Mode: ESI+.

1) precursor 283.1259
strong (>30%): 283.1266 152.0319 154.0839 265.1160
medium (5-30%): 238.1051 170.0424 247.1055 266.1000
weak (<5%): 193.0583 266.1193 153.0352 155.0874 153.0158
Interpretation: [M+Na]+ of C11H20N2O5; a weak lead is gamma-Glutamylleucine, CC(C)CC(NC(=O)CCC(N)C(=O)O)C(=O)O or something close to it. Class: Carboxylic acids and derivatives. tR 1.1 min.
Peak formulas, by exact mass: 152.0319: C5H7NNaO3+ (loss of C6H13NO2); 154.0839: C6H13NNaO2+ (loss of C5H7NO3); 170.0424: C5H9NNaO4+ (loss of C6H11NO); 238.1051: C10H17NNaO4+ (loss of CH3NO); 265.1160: C11H18N2NaO4+ (loss of H2O); 266.1000: C11H17NNaO5+ (loss of NH3); 283.1266: precursor
Candidates for C11H20N2O5 [M+Na]+, with the chance of each: gamma-Glutamylleucine, CC(C)CC(NC(=O)CCC(N)C(=O)O)C(=O)O, p=0.15; gamma-Glu-Ile, CCC(C)C(NC(=O)CCC(N)C(=O)O)C(=O)O, p=0.05; something else, p=0.80

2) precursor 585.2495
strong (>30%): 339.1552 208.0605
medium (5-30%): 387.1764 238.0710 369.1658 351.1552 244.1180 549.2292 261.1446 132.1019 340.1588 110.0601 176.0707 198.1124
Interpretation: Ion C23H41N2O15+, likely [M+H]+ of C23H40N2O15; structure open. tR 1.2 min.
Peak formulas, by exact mass: 110.0601: C6H8NO+; 132.1019: C6H14NO2+; 176.0707: C10H10NO2+; 198.1124: C10H16NO3+; 208.0605: C10H10NO4+; 238.0710: C11H12NO5+; 244.1180: C11H18NO5+; 261.1446: C11H21N2O5+; 387.1764: C17H27N2O8+ (loss of C6H14O7); 549.2292: C23H37N2O13+ (loss of 2 H2O)

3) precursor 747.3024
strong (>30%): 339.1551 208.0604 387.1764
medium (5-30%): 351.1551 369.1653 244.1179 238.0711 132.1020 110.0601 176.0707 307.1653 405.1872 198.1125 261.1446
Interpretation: By mass alone: 132.1020 C6H14NO2+, 110.0601 C6H8NO+. Formula: undetermined. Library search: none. tR 1.2 min.

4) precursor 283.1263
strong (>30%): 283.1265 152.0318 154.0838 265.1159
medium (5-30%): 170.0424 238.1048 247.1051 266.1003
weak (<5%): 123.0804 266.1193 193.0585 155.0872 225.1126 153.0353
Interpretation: [M+Na]+ of C11H20N2O5; a weak lead is gamma-Glutamylleucine, CC(C)CC(NC(=O)CCC(N)C(=O)O)C(=O)O or something close to it. Class: Carboxylic acids and derivatives. tR 1.3 min.
Peak formulas, by exact mass: 123.0804: C8H11O+ (loss of C3H9N2NaO4); 152.0318: C5H7NNaO3+ (loss of C6H13NO2); 154.0838: C6H13NNaO2+ (loss of C5H7NO3); 170.0424: C5H9NNaO4+ (loss of C6H11NO); 238.1048: C10H17NNaO4+ (loss of CH3NO); 265.1159: C11H18N2NaO4+ (loss of H2O); 266.1003: C11H17NNaO5+ (loss of NH3); 283.1265: precursor
Candidates for C11H20N2O5 [M+Na]+, with the chance of each: gamma-Glutamylleucine, CC(C)CC(NC(=O)CCC(N)C(=O)O)C(=O)O, p=0.15; gamma-Glu-Ile, CCC(C)C(NC(=O)CCC(N)C(=O)O)C(=O)O, p=0.05; something else, p=0.80

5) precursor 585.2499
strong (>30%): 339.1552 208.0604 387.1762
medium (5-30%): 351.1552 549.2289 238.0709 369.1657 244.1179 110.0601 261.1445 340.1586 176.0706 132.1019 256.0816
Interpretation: Ion C23H41N2O15+, likely [M+H]+ of C23H40N2O15; structure open. tR 1.3 min.
Peak formulas, by exact mass: 110.0601: C6H8NO+; 132.1019: C6H14NO2+; 176.0706: C10H10NO2+; 208.0604: C10H10NO4+; 238.0709: C11H12NO5+; 244.1179: C11H18NO5+; 256.0816: C11H14NO6+; 261.1445: C11H21N2O5+; 387.1762: C17H27N2O8+ (loss of C6H14O7); 549.2289: C23H37N2O13+ (loss of 2 H2O)

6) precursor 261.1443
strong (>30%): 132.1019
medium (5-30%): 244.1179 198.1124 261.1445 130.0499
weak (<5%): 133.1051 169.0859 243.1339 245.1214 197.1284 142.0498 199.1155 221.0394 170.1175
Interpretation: [M+H]+ of C11H20N2O5; a weak lead is gamma-Glutamylleucine, CC(C)CC(NC(=O)CCC(N)C(=O)O)C(=O)O or something close to it. Class: Carboxylic acids and derivatives. tR 1.4 min.
Peak formulas, by exact mass: 130.0499: C5H8NO3+ (loss of C6H13NO2); 132.1019: C6H14NO2+ (loss of C5H7NO3); 198.1124: C10H16NO3+ (loss of CH5NO2); 244.1179: C11H18NO5+ (loss of NH3); 261.1445: precursor
Candidates for C11H20N2O5 [M+H]+, with the chance of each: gamma-Glutamylleucine, CC(C)CC(NC(=O)CCC(N)C(=O)O)C(=O)O, p=0.67; gamma-Glu-Ile, CCC(C)C(NC(=O)CCC(N)C(=O)O)C(=O)O, p=0.09; something else, p=0.24

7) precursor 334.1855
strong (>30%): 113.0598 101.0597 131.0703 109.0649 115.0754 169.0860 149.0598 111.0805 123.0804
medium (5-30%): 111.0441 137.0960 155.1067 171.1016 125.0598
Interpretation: Ion C15H28NO7+, likely [M+NH4]+ of C15H24O7; structure open. A better scan would help confirm this. tR 4.4 min.
Peak formulas, by exact mass: 101.0597: C5H9O2+; 109.0649: C7H9O+; 111.0441: C6H7O2+; 111.0805: C7H11O+; 113.0598: C6H9O2+; 115.0754: C6H11O2+; 123.0804: C8H11O+; 125.0598: C7H9O2+; 131.0703: C6H11O3+; 137.0960: C9H13O+ (loss of C6H15NO6); 149.0598: C9H9O2+ (loss of C6H19NO5); 155.1067: C9H15O2+ (loss of C6H13NO5); 169.0860: C9H13O3+ (loss of C6H15NO4); 171.1016: C9H15O3+ (loss of C6H13NO4)

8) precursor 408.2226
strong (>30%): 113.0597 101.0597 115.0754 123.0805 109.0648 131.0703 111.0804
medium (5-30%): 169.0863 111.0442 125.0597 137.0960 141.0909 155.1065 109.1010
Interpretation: Ion C18H34NO9+, likely [M+NH4]+ of C18H30O9; structure open. tR 4.7 min.
Peak formulas, by exact mass: 101.0597: C5H9O2+; 109.0648: C7H9O+; 109.1010: C8H13+; 111.0442: C6H7O2+; 111.0804: C7H11O+; 113.0597: C6H9O2+; 115.0754: C6H11O2+; 123.0805: C8H11O+; 125.0597: C7H9O2+; 131.0703: C6H11O3+; 137.0960: C9H13O+; 141.0909: C8H13O2+; 155.1065: C9H15O2+; 169.0863: C9H13O3+

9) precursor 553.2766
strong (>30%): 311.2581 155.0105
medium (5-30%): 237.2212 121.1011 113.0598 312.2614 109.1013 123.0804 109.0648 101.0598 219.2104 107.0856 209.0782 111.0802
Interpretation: Probably LPI 16:1, C25H47O12P, as [M+H-H2O]+. tR 6.7 min.
Peak formulas, by exact mass: 101.0598: C5H9O2+; 107.0856: C8H11+; 109.0648: C7H9O+; 109.1013: C8H13+; 111.0802: C7H11O+; 113.0598: C6H9O2+; 121.1011: C9H13+; 123.0804: C8H11O+; 155.0105: C3H8O5P+; 219.2104: C16H27+; 237.2212: C16H29O+; 311.2581: C19H35O3+

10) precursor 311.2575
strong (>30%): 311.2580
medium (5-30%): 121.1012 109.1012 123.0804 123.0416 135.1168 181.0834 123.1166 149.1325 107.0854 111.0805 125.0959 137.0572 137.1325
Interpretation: Tentatively the lipid MG 16:1 (C19H36O4, [M+H-H2O]+). tR 6.9 min.
Peak formulas, by exact mass: 107.0854: C8H11+; 109.1012: C8H13+; 111.0805: C7H11O+; 121.1012: C9H13+ (loss of C10H22O3); 123.0804: C8H11O+ (loss of C11H24O2); 123.1166: C9H15+ (loss of C10H20O3); 125.0959: C8H13O+ (loss of C11H22O2); 135.1168: C10H15+ (loss of C9H20O3); 137.1325: C10H17+ (loss of C9H18O3); 149.1325: C11H17+ (loss of C8H18O3); 311.2580: precursor

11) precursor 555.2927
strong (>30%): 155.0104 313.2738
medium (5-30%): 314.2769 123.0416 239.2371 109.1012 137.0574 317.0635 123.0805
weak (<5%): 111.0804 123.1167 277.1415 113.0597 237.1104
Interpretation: Probably LPI 16:0, C25H49O12P, as [M+H-H2O]+. A better scan would help confirm this. tR 7.2 min.
Peak formulas, by exact mass: 109.1012: C8H13+; 111.0804: C7H11O+; 123.0805: C8H11O+; 123.1167: C9H15+; 155.0104: C3H8O5P+; 239.2371: C16H31O+; 313.2738: C19H37O3+; 317.0635: C9H18O10P+

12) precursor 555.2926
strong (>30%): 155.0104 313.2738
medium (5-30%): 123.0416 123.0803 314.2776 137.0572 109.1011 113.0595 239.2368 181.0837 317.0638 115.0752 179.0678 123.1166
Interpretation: Probably LPI 16:0, C25H49O12P, as [M+H-H2O]+. A better scan would help confirm this. tR 7.2 min.
Peak formulas, by exact mass: 109.1011: C8H13+; 113.0595: C6H9O2+; 115.0752: C6H11O2+; 123.0803: C8H11O+; 123.1166: C9H15+; 155.0104: C3H8O5P+; 239.2368: C16H31O+; 313.2738: C19H37O3+; 317.0638: C9H18O10P+

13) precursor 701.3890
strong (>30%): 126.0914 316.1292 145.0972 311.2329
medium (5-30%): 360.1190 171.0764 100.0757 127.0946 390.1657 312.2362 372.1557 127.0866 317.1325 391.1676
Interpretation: By mass alone: 171.0764 C7H11N2O3+, 145.0972 C6H13N2O2+, 127.0866 C6H11N2O+, 126.0914 C7H12NO+. Tentative formulas, best first: C38H52F3N4O5+ (95% of fragment height). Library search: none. tR 7.3 min.

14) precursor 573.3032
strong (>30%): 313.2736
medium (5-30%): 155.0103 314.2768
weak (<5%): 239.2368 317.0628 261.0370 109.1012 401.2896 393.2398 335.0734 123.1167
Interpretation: Probably LPI 16:0, C25H49O12P, as [M+H]+. tR 7.3 min.
Peak formulas, by exact mass: 155.0103: C3H8O5P+; 313.2736: C19H37O3+

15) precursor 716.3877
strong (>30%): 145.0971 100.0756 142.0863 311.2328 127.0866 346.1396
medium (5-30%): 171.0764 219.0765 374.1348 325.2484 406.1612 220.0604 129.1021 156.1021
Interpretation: [M+H]+ of C36H53N5O10; a weak lead is Nocobactin NA 10152A, CCCCCCCC(OC(=O)C(CCCCN(O)C(C)=O)NC(=O)c1nc(-c2ccccc2O)oc1C)C(C)C(=O)NC1CCCCN(O)C1=O or something close to it. tR 7.3 min.
Peak formulas, by exact mass: 100.0756: C5H10NO+; 127.0866: C6H11N2O+; 129.1021: C6H13N2O+; 142.0863: C7H12NO2+; 145.0971: C6H13N2O2+; 156.1021: C8H14NO2+; 171.0764: C7H11N2O3+; 219.0765: C11H11N2O3+; 220.0604: C11H10NO4+; 311.2328: C17H31N2O3+; 325.2484: C18H33N2O3+; 346.1396: C17H20N3O5+; 374.1348: C18H20N3O6+; 406.1612: C19H24N3O7+
Candidates for C36H53N5O10 [M+H]+, with the chance of each: Nocobactin NA 10152A, CCCCCCCC(OC(=O)C(CCCCN(O)C(C)=O)NC(=O)c1nc(-c2ccccc2O)oc1C)C(C)C(=O)NC1CCCCN(O)C1=O, p=0.36; something else, p=0.64

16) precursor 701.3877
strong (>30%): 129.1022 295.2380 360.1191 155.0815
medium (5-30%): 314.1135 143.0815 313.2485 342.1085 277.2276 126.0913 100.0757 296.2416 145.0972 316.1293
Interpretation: By mass alone: 145.0972 C6H13N2O2+, 143.0815 C6H11N2O2+. Formula: undetermined. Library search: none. tR 7.4 min.

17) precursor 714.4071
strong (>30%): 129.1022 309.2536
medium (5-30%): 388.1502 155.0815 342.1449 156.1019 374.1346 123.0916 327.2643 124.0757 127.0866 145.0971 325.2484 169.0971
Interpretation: Ion C37H56N5O9+, likely [M+H]+ of C37H55N5O9; structure open. Class: Carboxylic acids and derivatives. tR 7.4 min.
Peak formulas, by exact mass: 123.0916: C7H11N2+; 124.0757: C7H10NO+; 127.0866: C6H11N2O+; 129.1022: C6H13N2O+; 145.0971: C6H13N2O2+; 155.0815: C7H11N2O2+; 156.1019: C8H14NO2+; 169.0971: C8H13N2O2+; 309.2536: C18H33N2O2+; 325.2484: C18H33N2O3+; 327.2643: C18H35N2O3+; 342.1449: C18H20N3O4+; 374.1346: C18H20N3O6+; 388.1502: C19H22N3O6+
Candidates for C37H55N5O9 [M+H]+, with the chance of each: Amamistatins B, CCCCCCCC(OC(=O)C(CCCCNC=O)NC(=O)c1nc(-c2cc(OC)ccc2O)oc1C)C(C)(C)C(=O)NC1CCCCN=C1O, p=0.38; something else, p=0.62

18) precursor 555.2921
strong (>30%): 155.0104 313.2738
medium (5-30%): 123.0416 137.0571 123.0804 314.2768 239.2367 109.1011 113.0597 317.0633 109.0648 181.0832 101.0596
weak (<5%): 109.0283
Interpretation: Tentatively the lipid LPI 16:0 (C25H49O12P, [M+H-H2O]+). A better scan would help confirm this. tR 7.4 min.
Peak formulas, by exact mass: 101.0596: C5H9O2+; 109.0283: C6H5O2+; 109.0648: C7H9O+; 109.1011: C8H13+; 113.0597: C6H9O2+; 123.0804: C8H11O+; 155.0104: C3H8O5P+; 239.2367: C16H31O+; 313.2738: C19H37O3+; 317.0633: C9H18O10P+

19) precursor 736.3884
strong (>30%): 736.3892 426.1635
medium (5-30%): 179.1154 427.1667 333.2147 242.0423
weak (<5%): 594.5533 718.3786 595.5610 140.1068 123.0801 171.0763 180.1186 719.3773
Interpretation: Ion C37H55N5NaO9+, likely [M+Na]+ of C37H55N5O9; structure open. This ion alone may not settle the call. tR 7.4 min.
Peak formulas, by exact mass: 179.1154: C8H16N2NaO+; 242.0423: C11H9NNaO4+; 736.3892: precursor

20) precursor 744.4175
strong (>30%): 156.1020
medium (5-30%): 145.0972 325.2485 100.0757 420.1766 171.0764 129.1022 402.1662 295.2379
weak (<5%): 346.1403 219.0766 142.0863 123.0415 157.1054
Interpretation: [M+H]+ of C38H57N5O10; a weak lead is Nocobactin NA 10152B, CCCCCCCCCC(OC(=O)C(CCCCN(O)C(C)=O)NC(=O)c1nc(-c2ccccc2O)oc1C)C(C)C(=O)NC1CCCCN(O)C1=O or something close to it. Class: Carboxylic acids and derivatives. A better scan would help confirm this. tR 7.4 min.
Peak formulas, by exact mass: 100.0757: C5H10NO+; 129.1022: C6H13N2O+; 145.0972: C6H13N2O2+; 156.1020: C8H14NO2+; 171.0764: C7H11N2O3+; 219.0766: C11H11N2O3+; 295.2379: C17H31N2O2+; 325.2485: C18H33N2O3+; 346.1403: C17H20N3O5+; 402.1662: C20H24N3O6+; 420.1766: C20H26N3O7+
Candidates for C38H57N5O10 [M+H]+, with the chance of each: Nocobactin NA 10152B, CCCCCCCCCC(OC(=O)C(CCCCN(O)C(C)=O)NC(=O)c1nc(-c2ccccc2O)oc1C)C(C)C(=O)NC1CCCCN(O)C1=O, p=0.32; something else, p=0.68

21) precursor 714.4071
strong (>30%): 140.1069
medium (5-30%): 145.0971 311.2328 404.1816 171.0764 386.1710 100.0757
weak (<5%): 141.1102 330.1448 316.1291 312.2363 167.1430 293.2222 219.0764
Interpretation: Tentative composition C37H56N5O9+. tR 7.5 min.
Peak formulas, by exact mass: 100.0757: C5H10NO+; 140.1069: C8H14NO+; 145.0971: C6H13N2O2+; 171.0764: C7H11N2O3+; 311.2328: C17H31N2O3+; 386.1710: C20H24N3O5+; 404.1816: C20H26N3O6+

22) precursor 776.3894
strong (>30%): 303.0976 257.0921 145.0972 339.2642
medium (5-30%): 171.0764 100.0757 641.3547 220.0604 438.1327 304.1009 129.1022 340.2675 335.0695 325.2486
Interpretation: By mass alone: 171.0764 C7H11N2O3+, 145.0972 C6H13N2O2+. Formula: undetermined. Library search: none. tR 7.5 min.

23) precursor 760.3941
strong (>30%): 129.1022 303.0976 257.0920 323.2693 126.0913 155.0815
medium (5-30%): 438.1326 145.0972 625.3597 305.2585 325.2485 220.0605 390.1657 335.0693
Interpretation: By mass alone: 145.0972 C6H13N2O2+. Formula: undetermined. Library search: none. tR 7.5 min.

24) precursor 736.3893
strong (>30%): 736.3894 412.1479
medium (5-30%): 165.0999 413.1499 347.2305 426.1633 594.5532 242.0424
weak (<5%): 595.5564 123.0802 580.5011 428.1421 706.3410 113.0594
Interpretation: Ion C37H55N5NaO9+, likely [M+Na]+ of C37H55N5O9; structure open. This ion alone may not settle the call. tR 7.5 min.
Peak formulas, by exact mass: 165.0999: C7H14N2NaO+; 736.3894: precursor

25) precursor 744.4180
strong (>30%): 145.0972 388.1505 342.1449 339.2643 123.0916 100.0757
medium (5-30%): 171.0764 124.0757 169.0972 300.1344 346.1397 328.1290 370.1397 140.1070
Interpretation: [M+H]+ of C38H57N5O10; a weak lead is Nocobactin NA 10152B, CCCCCCCCCC(OC(=O)C(CCCCN(O)C(C)=O)NC(=O)c1nc(-c2ccccc2O)oc1C)C(C)C(=O)NC1CCCCN(O)C1=O or something close to it. Class: Carboxylic acids and derivatives. tR 7.5 min.
Peak formulas, by exact mass: 100.0757: C5H10NO+; 123.0916: C7H11N2+; 124.0757: C7H10NO+; 140.1070: C8H14NO+; 145.0972: C6H13N2O2+; 169.0972: C8H13N2O2+; 171.0764: C7H11N2O3+; 300.1344: C16H18N3O3+; 328.1290: C17H18N3O4+; 339.2643: C19H35N2O3+; 342.1449: C18H20N3O4+; 346.1397: C17H20N3O5+; 370.1397: C19H20N3O5+; 388.1505: C19H22N3O6+
Candidates for C38H57N5O10 [M+H]+, with the chance of each: Nocobactin NA 10152B, CCCCCCCCCC(OC(=O)C(CCCCN(O)C(C)=O)NC(=O)c1nc(-c2ccccc2O)oc1C)C(C)C(=O)NC1CCCCN(O)C1=O, p=0.36; something else, p=0.64

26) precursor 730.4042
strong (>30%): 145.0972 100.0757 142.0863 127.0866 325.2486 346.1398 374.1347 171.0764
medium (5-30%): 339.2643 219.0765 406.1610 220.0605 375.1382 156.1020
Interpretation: Ion C37H56N5O10+, likely [M+H]+ of C37H55N5O10; structure open. Class: Carboxylic acids and derivatives. tR 7.6 min.
Peak formulas, by exact mass: 100.0757: C5H10NO+; 127.0866: C6H11N2O+; 142.0863: C7H12NO2+; 145.0972: C6H13N2O2+; 156.1020: C8H14NO2+; 171.0764: C7H11N2O3+; 219.0765: C11H11N2O3+; 220.0605: C11H10NO4+; 325.2486: C18H33N2O3+; 339.2643: C19H35N2O3+; 346.1398: C17H20N3O5+; 374.1347: C18H20N3O6+; 406.1610: C19H24N3O7+
Candidates for C37H55N5O10 [M+H]+, with the chance of each: Nocardimicin A, CCCCCCCCCC(OC(=O)C(CCCCN(O)C(C)=O)NC(=O)c1coc(-c2ccccc2O)n1)C(C)C(=O)NC1CCCCN(O)C1=O, p=0.38; CCCCCCCC(OC(=O)C(CCCCNC=O)NC(=O)c1nc(-c2cc(OC)ccc2O)oc1C)C(C)(C)C(=O)NC1CCCCN(O)C1=O, p=0.04; something else, p=0.58

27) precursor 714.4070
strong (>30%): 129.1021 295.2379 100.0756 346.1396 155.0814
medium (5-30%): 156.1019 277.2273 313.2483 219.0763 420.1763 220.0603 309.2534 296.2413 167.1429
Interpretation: Tentative composition C37H56N5O9+. tR 7.6 min.
Peak formulas, by exact mass: 100.0756: C5H10NO+; 129.1021: C6H13N2O+; 155.0814: C7H11N2O2+; 156.1019: C8H14NO2+; 167.1429: C11H19O+; 219.0763: C11H11N2O3+; 220.0603: C11H10NO4+; 277.2273: C17H29N2O+; 295.2379: C17H31N2O2+; 309.2534: C18H33N2O2+; 313.2483: C17H33N2O3+; 346.1396: C17H20N3O5+; 420.1763: C20H26N3O7+

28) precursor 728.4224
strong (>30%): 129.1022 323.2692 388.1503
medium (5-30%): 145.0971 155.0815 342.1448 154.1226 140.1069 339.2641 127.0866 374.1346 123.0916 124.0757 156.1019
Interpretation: Tentative composition C38H58N5O9+. tR 7.6 min.
Peak formulas, by exact mass: 123.0916: C7H11N2+; 124.0757: C7H10NO+; 127.0866: C6H11N2O+; 129.1022: C6H13N2O+; 140.1069: C8H14NO+; 145.0971: C6H13N2O2+; 154.1226: C9H16NO+; 155.0815: C7H11N2O2+; 156.1019: C8H14NO2+; 323.2692: C19H35N2O2+; 339.2641: C19H35N2O3+; 342.1448: C18H20N3O4+; 374.1346: C18H20N3O6+; 388.1503: C19H22N3O6+

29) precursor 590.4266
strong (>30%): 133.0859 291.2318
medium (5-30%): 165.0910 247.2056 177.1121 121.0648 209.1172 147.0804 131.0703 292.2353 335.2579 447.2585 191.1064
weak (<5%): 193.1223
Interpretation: [M+NH4]+ of C31H56O9; a weak lead is CCCCCCCCCc1ccc(OCCOCCOCCOCCOCCOCCOCCOCCO)cc1 or something close to it. tR 7.7 min.
Peak formulas, by exact mass: 121.0648: C8H9O+; 131.0703: C6H11O3+; 147.0804: C10H11O+; 165.0910: C10H13O2+; 191.1064: C12H15O2+; 193.1223: C12H17O2+; 209.1172: C12H17O3+; 247.2056: C17H27O+; 291.2318: C19H31O2+; 447.2585: C22H39O9+ (loss of C9H21N)
Candidates for C31H56O9 [M+NH4]+, with the chance of each: CCCCCCCCCc1ccc(OCCOCCOCCOCCOCCOCCOCCOCCO)cc1, p=0.32; CCCCCCC(C)(C)c1ccc(OCCOCCOCCOCCOCCOCCOCCOCCO)cc1, p=0.06; CCC(C)CCC(CC)c1ccc(OCCOCCOCCOCCOCCOCCOCCOCCO)cc1, p=0.04; CCCCC(CCCC)c1ccc(OCCOCCOCCOCCOCCOCCOCCOCCO)cc1, p=0.04; CCCCCC(C)(CC)c1ccc(OCCOCCOCCOCCOCCOCCOCCOCCO)cc1, p=0.03; something else, p=0.51

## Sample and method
Organism: Streptomyces sp.
Mass spectrometer: Q Exactive
Time: 14 days
Medium: ISP-2 agar
Extract: methanol
Material: culture extract
Method: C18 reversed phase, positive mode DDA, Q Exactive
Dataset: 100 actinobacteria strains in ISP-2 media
